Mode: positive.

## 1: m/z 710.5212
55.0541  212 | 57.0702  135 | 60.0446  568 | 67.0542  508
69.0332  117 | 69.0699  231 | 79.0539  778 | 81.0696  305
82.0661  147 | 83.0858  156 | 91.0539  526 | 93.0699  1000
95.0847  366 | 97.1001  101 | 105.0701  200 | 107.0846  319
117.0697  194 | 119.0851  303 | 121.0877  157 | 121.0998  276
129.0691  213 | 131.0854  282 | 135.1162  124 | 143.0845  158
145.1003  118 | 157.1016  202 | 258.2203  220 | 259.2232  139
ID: A weak lead: HexCer 34:4;O3, C40H71NO9, [M+H]+. RT 8.2 min.

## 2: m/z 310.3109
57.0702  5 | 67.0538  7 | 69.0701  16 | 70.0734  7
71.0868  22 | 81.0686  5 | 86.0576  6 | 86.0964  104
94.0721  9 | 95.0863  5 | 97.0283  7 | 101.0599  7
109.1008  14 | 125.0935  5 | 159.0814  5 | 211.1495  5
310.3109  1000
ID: Ion formula C20H40NO+; adduct and structure open. RT 8.2 min.
Possible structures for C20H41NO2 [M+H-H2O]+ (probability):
NAE 18:0, CCCCCCCCCCCCCCCCCC(=O)NCCO (30%)
other (70%)

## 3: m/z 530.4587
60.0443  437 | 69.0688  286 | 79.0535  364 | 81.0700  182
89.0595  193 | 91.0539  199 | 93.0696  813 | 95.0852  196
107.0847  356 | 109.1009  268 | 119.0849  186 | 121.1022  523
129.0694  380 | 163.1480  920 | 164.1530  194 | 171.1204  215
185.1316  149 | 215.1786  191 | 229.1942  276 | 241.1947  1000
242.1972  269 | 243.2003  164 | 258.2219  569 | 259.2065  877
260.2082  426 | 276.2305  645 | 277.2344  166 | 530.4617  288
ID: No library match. Candidate ion formulas, none certain: C34H60NO3+ 0.28. Small ions: 163.1480 C12H19+, 129.0694 C10H9+, 93.0696 C7H9+, 79.0535 C6H7+, 60.0443 C2H6NO+. RT 8.3 min.

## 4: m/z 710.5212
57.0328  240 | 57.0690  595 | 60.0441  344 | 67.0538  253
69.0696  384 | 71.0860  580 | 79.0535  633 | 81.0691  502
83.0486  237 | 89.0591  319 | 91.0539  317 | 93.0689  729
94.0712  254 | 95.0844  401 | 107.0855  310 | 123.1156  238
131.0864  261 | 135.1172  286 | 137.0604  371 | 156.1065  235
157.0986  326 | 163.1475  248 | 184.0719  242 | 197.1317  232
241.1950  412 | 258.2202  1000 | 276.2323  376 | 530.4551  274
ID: A weak lead: HexCer 34:4;O3, C40H71NO9, [M+H]+. This scan alone may not settle the call. RT 8.3 min.

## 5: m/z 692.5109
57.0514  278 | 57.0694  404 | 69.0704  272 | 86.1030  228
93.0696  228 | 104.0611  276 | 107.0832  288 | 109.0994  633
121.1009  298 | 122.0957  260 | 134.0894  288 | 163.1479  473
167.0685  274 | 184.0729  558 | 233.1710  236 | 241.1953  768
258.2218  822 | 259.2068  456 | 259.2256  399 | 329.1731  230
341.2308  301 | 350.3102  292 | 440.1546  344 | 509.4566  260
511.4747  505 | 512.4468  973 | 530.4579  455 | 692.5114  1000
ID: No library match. No confident formula. Mass differences fit C6H10O5 to 530.4579, C6H12O6 to 512.4468. Small ions: 163.1479 C12H19+, 122.0957 C8H12N+, 121.1009 C9H13+, 69.0704 C5H9+, 57.0694 C4H9+. RT 8.3 min.

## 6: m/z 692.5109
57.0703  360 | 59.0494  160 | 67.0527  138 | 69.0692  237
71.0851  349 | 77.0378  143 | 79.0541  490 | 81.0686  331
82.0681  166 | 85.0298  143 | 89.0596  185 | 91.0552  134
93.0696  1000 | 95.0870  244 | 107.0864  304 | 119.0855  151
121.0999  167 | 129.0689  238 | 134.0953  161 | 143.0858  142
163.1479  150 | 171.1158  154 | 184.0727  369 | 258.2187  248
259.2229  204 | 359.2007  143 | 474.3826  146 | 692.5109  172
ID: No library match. No confident formula. Small ions: 129.0689 C10H9+, 93.0696 C7H9+, 79.0541 C6H7+, 71.0851 C5H11+, 57.0703 C4H9+. RT 8.3 min.

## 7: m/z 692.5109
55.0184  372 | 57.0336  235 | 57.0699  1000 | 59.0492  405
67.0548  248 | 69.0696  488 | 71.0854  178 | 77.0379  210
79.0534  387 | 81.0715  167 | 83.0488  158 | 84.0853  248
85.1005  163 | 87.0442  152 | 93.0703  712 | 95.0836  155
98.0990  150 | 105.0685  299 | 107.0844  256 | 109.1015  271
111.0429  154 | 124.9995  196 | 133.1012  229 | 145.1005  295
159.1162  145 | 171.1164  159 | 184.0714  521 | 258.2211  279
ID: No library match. No confident formula. Small ions: 93.0703 C7H9+, 79.0534 C6H7+, 69.0696 C5H9+, 59.0492 C3H7O+, 57.0699 C4H9+. RT 8.3 min.

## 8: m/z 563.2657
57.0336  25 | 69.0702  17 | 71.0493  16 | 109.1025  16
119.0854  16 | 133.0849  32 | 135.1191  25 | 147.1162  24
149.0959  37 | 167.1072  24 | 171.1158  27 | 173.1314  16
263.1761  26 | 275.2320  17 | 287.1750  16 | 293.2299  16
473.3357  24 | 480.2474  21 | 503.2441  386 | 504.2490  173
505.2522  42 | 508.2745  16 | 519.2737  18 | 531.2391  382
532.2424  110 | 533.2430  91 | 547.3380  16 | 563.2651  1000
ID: Tentative composition C34H35N4O4+. RT 8.4 min.

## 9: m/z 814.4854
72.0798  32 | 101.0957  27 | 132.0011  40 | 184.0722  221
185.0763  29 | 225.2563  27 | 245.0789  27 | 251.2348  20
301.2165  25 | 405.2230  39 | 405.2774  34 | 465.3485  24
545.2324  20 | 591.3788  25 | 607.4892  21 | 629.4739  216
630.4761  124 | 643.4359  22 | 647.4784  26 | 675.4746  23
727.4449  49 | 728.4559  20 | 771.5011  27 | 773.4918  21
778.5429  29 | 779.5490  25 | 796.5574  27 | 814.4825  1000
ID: Tentative composition C40H74NNaO12P+. Class: Glycerophospholipids. This scan alone may not settle the call. RT 8.4 min.

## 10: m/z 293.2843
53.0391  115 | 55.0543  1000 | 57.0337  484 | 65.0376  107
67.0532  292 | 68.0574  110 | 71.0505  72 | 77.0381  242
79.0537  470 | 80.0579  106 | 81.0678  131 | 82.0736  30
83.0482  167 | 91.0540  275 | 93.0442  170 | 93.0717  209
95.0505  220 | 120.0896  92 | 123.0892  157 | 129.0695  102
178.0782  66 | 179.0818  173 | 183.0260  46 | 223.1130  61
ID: Tentative composition C20H37O+. RT 8.4 min.
Possible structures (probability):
10-(3-octyloxiran-2-yl)dec-8-en-1-ol, CCCCCCCCC1OC1CC=CCCCCCCCO as [M+H-H2O]+ (9%)
icosa-1,3,13-trien-1-ol, CCCCCCC=CCCCCCCCCC=CC=CO as [M+H]+ (4%)
icos-4-en-1-yn-3-ol, C#CC(O)C=CCCCCCCCCCCCCCCC as [M+H]+ (4%)
other (83%)

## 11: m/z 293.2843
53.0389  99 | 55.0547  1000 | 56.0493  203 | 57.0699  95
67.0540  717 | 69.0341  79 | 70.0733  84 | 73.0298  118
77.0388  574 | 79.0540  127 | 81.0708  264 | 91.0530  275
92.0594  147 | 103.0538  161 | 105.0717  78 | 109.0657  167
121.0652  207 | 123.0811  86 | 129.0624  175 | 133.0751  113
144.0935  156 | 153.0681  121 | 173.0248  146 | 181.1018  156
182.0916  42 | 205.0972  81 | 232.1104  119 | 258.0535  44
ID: Tentative composition C20H37O+. RT 8.4 min.

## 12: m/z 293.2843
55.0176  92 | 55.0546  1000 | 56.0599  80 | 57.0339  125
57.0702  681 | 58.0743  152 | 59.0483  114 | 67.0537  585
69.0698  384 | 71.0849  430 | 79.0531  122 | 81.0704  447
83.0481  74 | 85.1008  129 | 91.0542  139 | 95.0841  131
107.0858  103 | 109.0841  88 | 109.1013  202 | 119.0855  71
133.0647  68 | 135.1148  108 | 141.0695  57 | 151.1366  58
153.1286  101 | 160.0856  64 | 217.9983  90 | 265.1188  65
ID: Tentative composition C20H37O+. RT 8.5 min.

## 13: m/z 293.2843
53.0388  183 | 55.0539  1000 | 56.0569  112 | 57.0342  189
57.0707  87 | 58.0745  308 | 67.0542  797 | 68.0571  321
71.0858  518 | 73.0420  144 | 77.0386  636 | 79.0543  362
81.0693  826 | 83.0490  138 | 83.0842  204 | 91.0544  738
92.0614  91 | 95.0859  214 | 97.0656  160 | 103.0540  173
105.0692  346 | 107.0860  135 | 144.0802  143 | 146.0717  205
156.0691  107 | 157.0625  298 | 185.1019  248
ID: Tentative composition C20H37O+. RT 8.5 min.
Possible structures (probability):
10-(3-octyloxiran-2-yl)dec-8-en-1-ol, CCCCCCCCC1OC1CC=CCCCCCCCO as [M+H-H2O]+ (15%)
9R,10S-Epoxy-3Z,6Z-eicosadiene, CCC=CCC=CCC1OC1CCCCCCCCCC as [M+H]+ (5%)
other (80%)

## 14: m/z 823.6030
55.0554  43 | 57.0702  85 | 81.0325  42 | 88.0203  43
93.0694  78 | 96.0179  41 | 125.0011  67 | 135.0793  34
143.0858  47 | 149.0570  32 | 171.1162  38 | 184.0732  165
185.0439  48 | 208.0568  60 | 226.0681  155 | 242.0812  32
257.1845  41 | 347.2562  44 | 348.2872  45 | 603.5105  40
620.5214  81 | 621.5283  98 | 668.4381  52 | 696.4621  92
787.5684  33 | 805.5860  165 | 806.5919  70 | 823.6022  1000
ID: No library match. No confident formula. Mass differences fit C8H13NO5 to 620.5214. Small ions: 171.1162 C13H15+, 143.0858 C11H11+, 93.0694 C7H9+, 57.0702 C4H9+. RT 8.5 min.

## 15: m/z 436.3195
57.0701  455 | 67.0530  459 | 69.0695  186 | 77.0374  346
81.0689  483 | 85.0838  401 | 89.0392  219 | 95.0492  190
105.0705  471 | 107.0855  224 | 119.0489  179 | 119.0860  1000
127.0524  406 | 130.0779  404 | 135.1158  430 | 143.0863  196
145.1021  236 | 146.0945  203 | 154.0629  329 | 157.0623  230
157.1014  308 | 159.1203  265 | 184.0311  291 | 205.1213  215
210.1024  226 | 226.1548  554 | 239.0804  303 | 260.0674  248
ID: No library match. No confident formula. Small ions: 157.1014 C12H13+, 135.1158 C10H15+, 119.0860 C9H11+, 105.0705 C8H9+, 57.0701 C4H9+. RT 8.5 min.

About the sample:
Source: Tunicata
Acquired on: 6545 Q-TOF LC/MS
Preparation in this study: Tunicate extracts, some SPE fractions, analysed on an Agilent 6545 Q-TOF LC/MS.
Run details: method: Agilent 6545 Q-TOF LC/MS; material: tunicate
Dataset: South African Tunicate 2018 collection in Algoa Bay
